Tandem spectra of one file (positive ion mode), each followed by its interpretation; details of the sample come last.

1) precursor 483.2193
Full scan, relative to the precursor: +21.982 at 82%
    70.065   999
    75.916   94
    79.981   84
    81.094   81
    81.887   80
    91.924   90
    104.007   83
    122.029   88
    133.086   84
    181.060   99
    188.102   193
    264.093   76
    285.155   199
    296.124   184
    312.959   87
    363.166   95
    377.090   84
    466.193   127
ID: Tentative composition C20H31N6O8+. This ion alone may not settle the call. Retention time: 569 s. Collision energy 35.
Fragment ions: 466.193 = C20H28N5O8+ loss of NH3; 296.124 = C13H18N3O5+ loss of C7H13N3O3; 285.155 = C12H21N4O4+ loss of C8H10N2O4; 264.093 = C7H14N5O6+; 188.102 = C7H14N3O3+; 181.060 = C8H9N2O3+; 133.086 = C6H13O3+; 70.065 = C4H8N+

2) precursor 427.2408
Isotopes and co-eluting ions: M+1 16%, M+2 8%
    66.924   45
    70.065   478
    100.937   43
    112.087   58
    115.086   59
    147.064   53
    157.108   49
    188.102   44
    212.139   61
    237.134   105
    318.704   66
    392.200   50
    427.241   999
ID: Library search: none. No confident formula. Retention time: 570 s. Collision energy 35.

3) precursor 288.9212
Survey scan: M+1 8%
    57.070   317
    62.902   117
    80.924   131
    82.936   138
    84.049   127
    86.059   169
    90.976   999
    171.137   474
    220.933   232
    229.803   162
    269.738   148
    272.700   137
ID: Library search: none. No confident formula. Retention time: 570 s. Collision energy 35.

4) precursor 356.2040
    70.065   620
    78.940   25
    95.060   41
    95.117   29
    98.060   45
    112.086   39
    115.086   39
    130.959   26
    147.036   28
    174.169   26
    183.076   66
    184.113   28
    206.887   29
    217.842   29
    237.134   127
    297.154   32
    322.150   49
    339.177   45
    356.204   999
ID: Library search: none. Tentative formulas, best first: C22H30NOS+, score 0.21. Retention time: 570 s. Collision energy 35.

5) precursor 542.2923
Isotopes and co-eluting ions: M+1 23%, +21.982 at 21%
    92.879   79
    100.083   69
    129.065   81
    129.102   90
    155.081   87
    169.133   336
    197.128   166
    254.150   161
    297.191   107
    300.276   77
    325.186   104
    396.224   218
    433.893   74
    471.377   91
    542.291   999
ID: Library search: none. No confident formula. Retention time: 571 s. Collision energy 35.

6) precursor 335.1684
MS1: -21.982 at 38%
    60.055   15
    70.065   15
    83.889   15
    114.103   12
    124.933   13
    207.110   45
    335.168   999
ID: Tentative composition C14H24N4NaO4+. Retention time: 571 s. Collision energy 35.
Ranked candidates for C14H24N4O4 [M+Na]+: CCC(C)OC1C=C(C(=O)O)CC(N=C(N)N)C1NC(C)=O, p=13%; CCCCOC1C=C(C(=O)O)CC(N=C(N)N)C1NC(C)=O, p=4%; something else, p=83%
Fragment ions: 335.168 = C14H24N4NaO4+ precursor; 207.110 = C9H16N2NaO2+ loss of C5H8N2O2; 114.103 = C5H12N3+; 70.065 = C4H8N+

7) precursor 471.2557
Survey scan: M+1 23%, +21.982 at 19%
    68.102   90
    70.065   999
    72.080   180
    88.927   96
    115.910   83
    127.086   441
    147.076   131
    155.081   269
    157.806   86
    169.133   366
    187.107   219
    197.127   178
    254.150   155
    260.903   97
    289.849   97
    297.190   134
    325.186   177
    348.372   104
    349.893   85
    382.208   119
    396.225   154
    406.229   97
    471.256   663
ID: Ion C20H35N6O7+, likely [M+H]+ of C20H34N6O7; structure open. A better scan would help confirm this. Retention time: 571 s. Collision energy 35.
Fragment ions: 471.256 = C20H35N6O7+ precursor; 406.229 = C16H32N5O7+ loss of C4H3N; 325.186 = C15H25N4O4+ loss of C5H10N2O3; 254.150 = C12H20N3O3+; 197.127 = C10H17N2O2+; 187.107 = C8H15N2O3+; 169.133 = C9H17N2O+; 155.081 = C7H11N2O2+; 147.076 = C5H11N2O3+; 127.086 = C6H11N2O+; 72.080 = C4H10N+; 70.065 = C4H8N+

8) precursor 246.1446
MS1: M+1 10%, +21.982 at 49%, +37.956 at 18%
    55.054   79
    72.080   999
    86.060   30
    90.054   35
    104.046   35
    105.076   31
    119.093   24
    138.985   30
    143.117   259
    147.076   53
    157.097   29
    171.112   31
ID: Ion C10H20N3O4+, likely [M+H]+ of C10H19N3O4; structure open. Retention time: 572 s. Collision energy 35.
Ranked candidates for C10H19N3O4 [M+H]+: Ala-Val-Gly, CC(N)C(=O)NC(C(=O)NCC(=O)O)C(C)C, p=11%; something else, p=89%
Fragment ions: 147.076 = C5H11N2O3+ loss of C5H9NO; 143.117 = C7H15N2O+ loss of C3H5NO3; 72.080 = C4H10N+ loss of C6H10N2O4; 55.054 = C4H7+ loss of C6H13N3O4

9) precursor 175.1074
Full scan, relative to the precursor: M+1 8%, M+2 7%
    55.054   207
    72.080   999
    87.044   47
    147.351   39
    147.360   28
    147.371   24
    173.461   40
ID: Tentatively val-gly, CC(C)C(N)C(=O)NCC(=O)O or a related isomer (C7H14N2O3, [M+H]+). Retention time: 572 s. Collision energy 35.
Ranked candidates for C7H14N2O3 [M+H]+: val-gly, CC(C)C(N)C(=O)NCC(=O)O, p=62%; Gly-Val, CC(C)C(NC(=O)CN)C(=O)O, p=4%; something else, p=34%
Fragment ions: 87.044 = C4H7O2+ loss of C3H8N2O; 72.080 = C4H10N+ loss of C3H5NO3; 55.054 = C4H7+ loss of C3H8N2O3

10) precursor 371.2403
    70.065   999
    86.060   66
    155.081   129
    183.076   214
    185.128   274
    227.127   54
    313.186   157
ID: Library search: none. No confident formula. The spectrum may be mixed. Retention time: 573 s. Collision energy 35.

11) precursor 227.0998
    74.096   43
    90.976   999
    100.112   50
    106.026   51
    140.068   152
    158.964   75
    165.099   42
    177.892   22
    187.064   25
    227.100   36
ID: The ion is C8H16N2NaO4+. This ion alone may not settle the call. Much of the strong signal is not assigned to this ion. The spectrum may be mixed. Retention time: 573 s. Collision energy 35.

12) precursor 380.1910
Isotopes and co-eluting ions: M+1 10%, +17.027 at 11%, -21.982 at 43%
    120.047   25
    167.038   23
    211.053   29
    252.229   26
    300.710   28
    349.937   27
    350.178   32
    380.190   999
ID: Tentative composition C15H27N5NaO5+. This ion alone may not settle the call. Retention time: 574 s. Collision energy 35.

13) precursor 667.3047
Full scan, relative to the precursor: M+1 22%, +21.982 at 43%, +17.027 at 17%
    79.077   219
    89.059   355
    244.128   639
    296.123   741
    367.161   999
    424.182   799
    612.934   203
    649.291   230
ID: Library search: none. No confident formula. Retention time: 576 s. Collision energy 35.

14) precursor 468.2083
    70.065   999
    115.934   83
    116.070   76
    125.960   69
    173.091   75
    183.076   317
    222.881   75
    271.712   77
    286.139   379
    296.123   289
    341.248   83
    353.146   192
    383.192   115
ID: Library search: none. No confident formula. Retention time: 576 s. Collision energy 35.

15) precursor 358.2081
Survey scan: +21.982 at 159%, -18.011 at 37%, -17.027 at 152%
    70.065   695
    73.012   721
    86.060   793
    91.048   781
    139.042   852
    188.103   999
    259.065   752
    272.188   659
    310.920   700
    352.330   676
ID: The ion is C15H28N5O5+. A better scan would help confirm this. Retention time: 577 s. Collision energy 35.

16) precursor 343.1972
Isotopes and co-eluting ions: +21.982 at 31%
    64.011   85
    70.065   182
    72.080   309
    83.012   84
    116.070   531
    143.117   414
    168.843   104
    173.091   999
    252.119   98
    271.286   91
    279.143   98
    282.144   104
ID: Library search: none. Tentative formulas, best first: C15H27N4O5+, score 0.51. Top candidate: [M+H]+ of C15H26N4O5. If C15H27N4O5+: assigned ions: 282.144 C13H20N3O4+, 279.143 C13H19N4O3+, 173.091 C7H13N2O3+, 143.117 C7H15N2O+, 116.070 C5H10NO2+, 83.012 C4H3O2+, 72.080 C4H10N+, 70.065 C4H8N+. Retention time: 578 s. Collision energy 35.

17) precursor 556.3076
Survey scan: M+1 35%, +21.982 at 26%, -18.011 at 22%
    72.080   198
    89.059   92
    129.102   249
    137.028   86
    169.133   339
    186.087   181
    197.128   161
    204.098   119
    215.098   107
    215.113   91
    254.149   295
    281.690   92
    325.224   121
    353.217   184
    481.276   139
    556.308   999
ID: Tentative composition C24H42N7O8+. Retention time: 578 s. Collision energy 35.
Ranked candidates for C24H41N7O8 [M+H]+: CC(NC(=O)C(NC(=O)CNC(=O)C1CCCN1C(=O)C(N)C(C)C)C(C)C)C(=O)NCC(=O)NCC(=O)O, p=35%; something else, p=65%
Fragment ions: 556.308 = C24H42N7O8+ precursor; 481.276 = C22H37N6O6+ loss of C2H5NO2; 353.217 = C17H29N4O4+; 325.224 = C18H31NO4+•; 254.149 = C12H20N3O3+; 215.113 = C8H15N4O3+; 215.098 = C4H15N4O6+; 197.128 = C10H17N2O2+; 186.087 = C7H12N3O3+; 169.133 = C9H17N2O+; 129.102 = C6H13N2O+; 89.059 = C4H9O2+; 72.080 = C4H10N+

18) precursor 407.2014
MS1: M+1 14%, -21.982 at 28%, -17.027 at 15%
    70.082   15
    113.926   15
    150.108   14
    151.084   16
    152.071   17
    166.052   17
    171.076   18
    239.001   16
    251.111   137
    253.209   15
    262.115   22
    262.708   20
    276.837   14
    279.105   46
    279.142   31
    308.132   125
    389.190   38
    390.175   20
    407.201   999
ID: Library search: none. No confident formula. Mass differences fit NH3 to 390.175, H2O to 389.190. Retention time: 579 s. Collision energy 35.

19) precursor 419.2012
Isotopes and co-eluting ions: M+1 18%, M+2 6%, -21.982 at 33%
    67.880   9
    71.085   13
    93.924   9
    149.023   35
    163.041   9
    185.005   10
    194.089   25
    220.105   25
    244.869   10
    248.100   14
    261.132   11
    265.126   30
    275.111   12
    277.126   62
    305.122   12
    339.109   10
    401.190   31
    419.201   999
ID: Tentative composition C17H28N6NaO5+. Retention time: 579 s. Collision energy 35.
Ranked candidates for C17H28N6O5 [M+Na]+: CC(NC(=O)C1CCCN1C(=O)CN)C(=O)NCC(=O)N1CCCC1C(N)=O, p=43%; something else, p=57%
Fragment ions: 419.201 = C17H28N6NaO5+ precursor; 401.190 = C17H26N6NaO4+ loss of H2O; 305.122 = C14H20NNaO5+•; 277.126 = C11H18N4NaO3+ loss of C6H10N2O2; 275.111 = C11H16N4NaO3+ loss of C6H12N2O2; 265.126 = C10H18N4NaO3+ loss of C7H10N2O2; 261.132 = C13H20NNaO3+•; 220.105 = C9H15N3NaO2+ loss of C8H13N3O3; 194.089 = C7H13N3NaO2+; 149.023 = C8H5O3+; 71.085 = C5H11+

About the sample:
Organism or sample type: Homo sapiens
Mass spectrometer: Obitrap ID-X Tribrid
This injection: time: 790 days post-mortem; method: HILIC, positive ESI, metabolomics; decomposition stage: Skeletonised; clinical group: deceased body donor; material: tibial bone
Title: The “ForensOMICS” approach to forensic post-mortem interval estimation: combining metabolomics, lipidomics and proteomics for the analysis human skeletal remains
